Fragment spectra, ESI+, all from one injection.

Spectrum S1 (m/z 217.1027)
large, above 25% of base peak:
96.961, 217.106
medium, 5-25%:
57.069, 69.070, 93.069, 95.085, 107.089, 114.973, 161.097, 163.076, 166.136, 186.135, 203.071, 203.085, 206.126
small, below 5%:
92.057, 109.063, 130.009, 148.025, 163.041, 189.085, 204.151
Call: Low-mass fragments fit 69.070 C5H9+, 57.069 C4H9+. Elutes at 20.4 min.

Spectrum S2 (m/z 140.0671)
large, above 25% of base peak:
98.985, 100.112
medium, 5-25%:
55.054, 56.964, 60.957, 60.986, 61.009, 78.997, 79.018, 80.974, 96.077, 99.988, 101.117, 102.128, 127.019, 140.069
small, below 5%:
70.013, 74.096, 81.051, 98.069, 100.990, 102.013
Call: Low-mass fragments fit 55.054 C4H7+. Elutes at 20.0 min.

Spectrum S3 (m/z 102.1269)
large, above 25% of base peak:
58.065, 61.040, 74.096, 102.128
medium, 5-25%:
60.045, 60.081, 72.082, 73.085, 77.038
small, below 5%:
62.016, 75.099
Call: [M+H]+ of C6H15N, probably Triethylamine, CCN(CC)CC. Class: Organonitrogen compounds. A better scan would help confirm this. Elutes at 20.4 min.
Candidates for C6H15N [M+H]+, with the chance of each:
- 0.74 Triethylamine, CCN(CC)CC
- 0.26 other
Assigned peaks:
- m/z 102.128 C6H16N+ precursor
- m/z 74.096 C4H12N+ (loss of C2H4)
- m/z 72.082 C4H10N+ (loss of C2H6)
- m/z 60.081 C3H10N+ (loss of C3H6)
- m/z 58.065 C3H8N+ (loss of C3H8)

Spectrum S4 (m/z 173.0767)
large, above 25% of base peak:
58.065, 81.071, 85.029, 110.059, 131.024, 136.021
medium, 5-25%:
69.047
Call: Unknown. Elutes at 19.9 min.

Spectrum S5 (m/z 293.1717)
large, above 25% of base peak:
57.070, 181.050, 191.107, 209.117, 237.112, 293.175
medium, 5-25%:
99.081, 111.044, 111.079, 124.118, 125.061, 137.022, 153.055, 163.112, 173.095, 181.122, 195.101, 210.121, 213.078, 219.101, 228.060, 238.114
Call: C17H25O4+; most likely C17H24O4 as [M+H]+. No structure assigned. A better scan would help confirm this. Elutes at 20.1 min.
Assigned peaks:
- m/z 293.175 C17H25O4+ precursor
- m/z 237.112 C13H17O4+ (loss of C4H8)
- m/z 219.101 C13H15O3+ (loss of C4H10O)
- m/z 209.117 C12H17O3+ (loss of C5H8O)
- m/z 195.101 C11H15O3+ (loss of C6H10O)
- m/z 191.107 C12H15O2+ (loss of C5H10O2)
- m/z 181.122 C11H17O2+ (loss of C6H8O2)
- m/z 181.050 C9H9O4+ (loss of C8H16)
- m/z 163.112 C11H15O+ (loss of C6H10O3)
- m/z 153.055 C8H9O3+ (loss of C9H16O)
- m/z 111.044 C6H7O2+ (loss of C11H18O2)
- m/z 99.081 C6H11O+ (loss of C11H14O3)
- m/z 57.070 C4H9+

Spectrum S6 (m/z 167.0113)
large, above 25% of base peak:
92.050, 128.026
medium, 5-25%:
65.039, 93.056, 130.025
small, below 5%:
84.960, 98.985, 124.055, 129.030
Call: No confident match or formula. Elutes at 20.1 min.

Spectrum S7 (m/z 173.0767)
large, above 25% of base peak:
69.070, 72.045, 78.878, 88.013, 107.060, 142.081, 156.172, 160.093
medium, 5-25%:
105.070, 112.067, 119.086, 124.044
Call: Not annotated. Elutes at 20.4 min.

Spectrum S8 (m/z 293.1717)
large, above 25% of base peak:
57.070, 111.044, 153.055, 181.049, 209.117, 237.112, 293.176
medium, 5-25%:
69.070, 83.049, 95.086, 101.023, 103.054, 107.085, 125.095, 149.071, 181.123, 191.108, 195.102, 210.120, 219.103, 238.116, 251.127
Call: C17H25O4+; most likely C17H24O4 as [M+H]+. No structure assigned. A better scan would help confirm this. Elutes at 20.2 min.
Assigned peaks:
- m/z 293.176 C17H25O4+ precursor
- m/z 237.112 C13H17O4+ (loss of C4H8)
- m/z 219.103 C13H15O3+ (loss of C4H10O)
- m/z 209.117 C12H17O3+ (loss of C5H8O)
- m/z 195.102 C11H15O3+ (loss of C6H10O)
- m/z 191.108 C12H15O2+ (loss of C5H10O2)
- m/z 181.123 C11H17O2+ (loss of C6H8O2)
- m/z 181.049 C9H9O4+ (loss of C8H16)
- m/z 153.055 C8H9O3+ (loss of C9H16O)
- m/z 111.044 C6H7O2+ (loss of C11H18O2)
- m/z 107.085 C8H11+ (loss of C9H14O4)
- m/z 103.054 C8H7+ (loss of C9H18O4)
- m/z 101.023 C4H5O3+ (loss of C13H20O)
- m/z 95.086 C7H11+ (loss of C10H14O4)
- m/z 83.049 C5H7O+
- m/z 69.070 C5H9+
- m/z 57.070 C4H9+

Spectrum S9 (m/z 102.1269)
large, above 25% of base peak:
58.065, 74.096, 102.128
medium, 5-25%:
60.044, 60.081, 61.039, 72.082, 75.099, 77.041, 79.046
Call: [M+H]+ of C6H15N; best candidate, uncertain: Triethylamine, CCN(CC)CC. Class: Organonitrogen compounds. Elutes at 20.1 min.
Candidates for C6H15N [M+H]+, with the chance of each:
- 0.63 Triethylamine, CCN(CC)CC
- 0.37 other
Assigned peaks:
- m/z 102.128 C6H16N+ precursor
- m/z 74.096 C4H12N+ (loss of C2H4)
- m/z 60.081 C3H10N+ (loss of C3H6)
- m/z 58.065 C3H8N+ (loss of C3H8)

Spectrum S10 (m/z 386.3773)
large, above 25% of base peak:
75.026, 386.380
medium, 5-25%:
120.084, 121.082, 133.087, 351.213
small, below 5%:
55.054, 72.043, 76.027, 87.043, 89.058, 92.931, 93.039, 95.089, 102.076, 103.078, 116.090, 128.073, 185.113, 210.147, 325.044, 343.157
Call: Low-mass fragments fit 55.054 C4H7+. Elutes at 19.9 min.

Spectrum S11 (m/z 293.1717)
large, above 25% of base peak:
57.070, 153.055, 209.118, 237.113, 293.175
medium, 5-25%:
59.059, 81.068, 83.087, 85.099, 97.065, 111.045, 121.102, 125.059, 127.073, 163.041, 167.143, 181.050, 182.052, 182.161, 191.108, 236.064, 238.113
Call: C17H25O4+; most likely C17H24O4 as [M+H]+. No structure assigned. A better scan would help confirm this. Elutes at 20.1 min.
Assigned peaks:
- m/z 293.175 C17H25O4+ precursor
- m/z 237.113 C13H17O4+ (loss of C4H8)
- m/z 209.118 C12H17O3+ (loss of C5H8O)
- m/z 181.050 C9H9O4+ (loss of C8H16)
- m/z 167.143 C11H19O+ (loss of C6H6O3)
- m/z 153.055 C8H9O3+ (loss of C9H16O)
- m/z 125.059 C7H9O2+ (loss of C10H16O2)
- m/z 111.045 C6H7O2+ (loss of C11H18O2)
- m/z 97.065 C6H9O+ (loss of C11H16O3)
- m/z 83.087 C6H11+
- m/z 57.070 C4H9+

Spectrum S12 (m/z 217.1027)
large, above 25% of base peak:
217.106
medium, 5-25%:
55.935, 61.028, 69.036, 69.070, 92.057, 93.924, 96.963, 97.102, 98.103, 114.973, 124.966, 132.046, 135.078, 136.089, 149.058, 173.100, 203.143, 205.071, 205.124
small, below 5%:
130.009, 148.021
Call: Low-mass fragments fit 61.028 C2H5O2+. Elutes at 20.3 min.

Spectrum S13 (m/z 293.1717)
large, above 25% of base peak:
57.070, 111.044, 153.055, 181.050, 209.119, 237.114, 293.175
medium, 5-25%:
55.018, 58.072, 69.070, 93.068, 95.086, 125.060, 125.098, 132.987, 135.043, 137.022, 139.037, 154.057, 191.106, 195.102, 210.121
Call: C17H25O4+; most likely C17H24O4 as [M+H]+. No structure assigned. A better scan would help confirm this. Elutes at 20.2 min.
Assigned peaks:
- m/z 293.175 C17H25O4+ precursor
- m/z 195.102 C11H15O3+ (loss of C6H10O)
- m/z 191.106 C12H15O2+ (loss of C5H10O2)
- m/z 181.050 C9H9O4+ (loss of C8H16)
- m/z 153.055 C8H9O3+ (loss of C9H16O)
- m/z 135.043 C8H7O2+ (loss of C9H18O2)
- m/z 125.060 C7H9O2+ (loss of C10H16O2)
- m/z 111.044 C6H7O2+ (loss of C11H18O2)
- m/z 95.086 C7H11+ (loss of C10H14O4)
- m/z 69.070 C5H9+
- m/z 57.070 C4H9+
- m/z 55.018 C3H3O+

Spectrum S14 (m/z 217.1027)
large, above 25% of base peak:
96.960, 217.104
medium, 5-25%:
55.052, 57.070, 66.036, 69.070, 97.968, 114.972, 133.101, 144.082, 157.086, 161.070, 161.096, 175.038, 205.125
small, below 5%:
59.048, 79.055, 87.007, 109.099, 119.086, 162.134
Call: Mass differences fit C6H10O5 to 55.052. Low-mass fragments fit 133.101 C10H13+, 79.055 C6H7+, 57.070 C4H9+. Elutes at 20.0 min.

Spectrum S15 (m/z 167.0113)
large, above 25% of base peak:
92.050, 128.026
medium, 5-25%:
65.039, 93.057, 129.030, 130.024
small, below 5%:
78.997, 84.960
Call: Low-mass fragments fit 92.050 C6H6N+. Elutes at 20.0 min.

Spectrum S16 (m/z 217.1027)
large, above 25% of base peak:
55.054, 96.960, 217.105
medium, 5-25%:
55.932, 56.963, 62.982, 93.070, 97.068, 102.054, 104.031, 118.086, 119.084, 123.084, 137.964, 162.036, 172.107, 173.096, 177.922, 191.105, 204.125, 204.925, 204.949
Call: Ion formula probably C8H18NaO5+. The call may need more than this one scan. Some main peaks are unassigned, so the spectrum may be mixed. Elutes at 19.9 min.

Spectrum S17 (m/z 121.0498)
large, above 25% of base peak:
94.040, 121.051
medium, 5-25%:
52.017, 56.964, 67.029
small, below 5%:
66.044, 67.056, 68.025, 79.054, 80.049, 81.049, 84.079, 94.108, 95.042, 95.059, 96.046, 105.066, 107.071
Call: Ion formula probably C5H5N4+. The call may need more than this one scan. Elutes at 19.9 min.
Candidates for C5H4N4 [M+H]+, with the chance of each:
- 0.51 Purine, c1ncc2nc[nH]c2n1
- 0.49 other
Assigned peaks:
- m/z 121.051 C5H5N4+ precursor
- m/z 94.040 C4H4N3+ (loss of HCN)
- m/z 67.029 C3H3N2+ (loss of C2H2N2)
- m/z 52.017 C3H2N+ (loss of C2H3N3)

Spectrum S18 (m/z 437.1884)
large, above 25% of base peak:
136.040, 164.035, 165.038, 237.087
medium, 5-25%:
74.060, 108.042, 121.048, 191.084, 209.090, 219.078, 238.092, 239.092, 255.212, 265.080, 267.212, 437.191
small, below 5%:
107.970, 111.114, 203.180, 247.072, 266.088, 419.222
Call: C21H29N2O8+; most likely C21H28N2O8 as [M+H]+. No structure assigned. Elutes at 20.3 min.
Candidates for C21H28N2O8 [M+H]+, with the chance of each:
- 0.49 Deisovalerylblastmycin, CCCCC1C(=O)OC(C)C(NC(=O)c2cccc(NC=O)c2O)C(=O)OC(C)C1O
- 0.51 other
Assigned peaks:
- m/z 437.191 C21H29N2O8+ precursor
- m/z 267.212 C20H27+ (loss of CH2N2O8)
- m/z 255.212 C19H27+ (loss of C2H2N2O8)
- m/z 237.087 C11H13N2O4+
- m/z 219.078 C11H11N2O3+
- m/z 136.040 C7H6NO2+
- m/z 74.060 C3H8NO+

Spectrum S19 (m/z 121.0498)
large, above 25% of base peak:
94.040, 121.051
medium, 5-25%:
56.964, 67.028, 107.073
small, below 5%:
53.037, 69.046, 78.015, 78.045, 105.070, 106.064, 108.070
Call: [M+H]+ of C5H4N4; best candidate, uncertain: Purine, c1ncc2nc[nH]c2n1. Elutes at 20.0 min.
Candidates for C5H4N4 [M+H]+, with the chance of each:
- 0.68 Purine, c1ncc2nc[nH]c2n1
- 0.03 2,4,7,8-tetrazabicyclo[4.2.1]nona-1(8),2,4,6(9)-tetraene, C1=NC=Nc2cc1[nH]n2
- 0.29 other
Assigned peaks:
- m/z 121.051 C5H5N4+ precursor
- m/z 94.040 C4H4N3+ (loss of HCN)
- m/z 67.028 C3H3N2+ (loss of C2H2N2)

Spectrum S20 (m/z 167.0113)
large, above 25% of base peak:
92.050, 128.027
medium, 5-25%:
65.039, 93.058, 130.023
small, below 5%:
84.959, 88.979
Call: Low-mass fragments fit 92.050 C6H6N+. Elutes at 20.1 min.

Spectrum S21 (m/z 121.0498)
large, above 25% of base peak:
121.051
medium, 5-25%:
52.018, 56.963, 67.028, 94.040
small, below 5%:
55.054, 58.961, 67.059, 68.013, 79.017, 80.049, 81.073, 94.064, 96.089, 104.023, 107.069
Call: [M+H]+ of C5H4N4; best candidate, uncertain: Purine, c1ncc2nc[nH]c2n1. A better scan would help confirm this. Elutes at 20.1 min.
Candidates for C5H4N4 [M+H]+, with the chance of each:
- 0.66 Purine, c1ncc2nc[nH]c2n1
- 0.03 2,4,7,8-tetrazabicyclo[4.2.1]nona-1(8),2,4,6(9)-tetraene, C1=NC=Nc2cc1[nH]n2
- 0.31 other
Assigned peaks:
- m/z 121.051 C5H5N4+ precursor
- m/z 94.040 C4H4N3+ (loss of HCN)
- m/z 79.017 C3HN3+•
- m/z 67.028 C3H3N2+ (loss of C2H2N2)
- m/z 52.018 C3H2N+ (loss of C2H3N3)

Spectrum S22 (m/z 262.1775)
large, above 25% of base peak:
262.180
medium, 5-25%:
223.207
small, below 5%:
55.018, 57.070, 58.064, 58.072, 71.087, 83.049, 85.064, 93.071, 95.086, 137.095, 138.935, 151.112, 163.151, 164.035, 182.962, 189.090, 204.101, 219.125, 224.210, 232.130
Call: Ion formula probably C16H24NO2+. Elutes at 20.3 min.

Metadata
Source: Streptomyces sp.
Material: culture broth
Strain: CBMAI 2043
Dataset: Endophytic Streptomyces sp. CBMAI 2043
